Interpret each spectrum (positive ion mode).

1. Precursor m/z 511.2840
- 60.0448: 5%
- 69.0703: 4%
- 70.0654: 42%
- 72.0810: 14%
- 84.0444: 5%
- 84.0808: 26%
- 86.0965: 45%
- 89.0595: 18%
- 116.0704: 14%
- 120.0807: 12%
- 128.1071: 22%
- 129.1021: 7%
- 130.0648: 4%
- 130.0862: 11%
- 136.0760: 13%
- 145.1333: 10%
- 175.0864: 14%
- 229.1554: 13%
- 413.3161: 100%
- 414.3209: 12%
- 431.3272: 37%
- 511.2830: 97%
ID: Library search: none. Ranked ion formulas (unconfirmed): C26H43N2O6S+ (96% of fragment height). Losses from the precursor: SO3 to 431.3272. Low-mass fragments fit 136.0760 C8H10NO+, 128.1071 C7H14NO+, 120.0807 C8H10N+, 116.0704 C5H10NO2+, 89.0595 C4H9O2+, 86.0965 C5H12N+, 84.0808 C5H10N+, 72.0810 C4H10N+, 70.0654 C4H8N+. tR 174 s.

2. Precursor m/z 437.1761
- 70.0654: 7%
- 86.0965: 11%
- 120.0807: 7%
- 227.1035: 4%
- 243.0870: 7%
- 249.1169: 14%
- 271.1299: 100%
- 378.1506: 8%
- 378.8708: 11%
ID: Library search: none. Ranked ion formulas (unconfirmed): C17H29N2O11+ (77% of fragment height). Low-mass fragments fit 120.0807 C8H10N+, 86.0965 C5H12N+, 70.0654 C4H8N+. tR 171 s.

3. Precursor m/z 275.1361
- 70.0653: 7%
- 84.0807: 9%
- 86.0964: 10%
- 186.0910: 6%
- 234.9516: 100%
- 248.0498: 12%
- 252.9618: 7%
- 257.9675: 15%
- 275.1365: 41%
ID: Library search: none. No confident formula. Low-mass fragments fit 86.0964 C5H12N+, 84.0807 C5H10N+, 70.0653 C4H8N+. tR 162 s.

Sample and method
Sample origin: Homo sapiens
MS platform: Q Exactive
Study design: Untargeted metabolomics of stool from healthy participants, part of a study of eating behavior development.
This injection: method: C18 RP-UHPLC, Q Exactive, positive mode; clinical group: healthy; material: stool; extract: ethanol-water (9:1)
Data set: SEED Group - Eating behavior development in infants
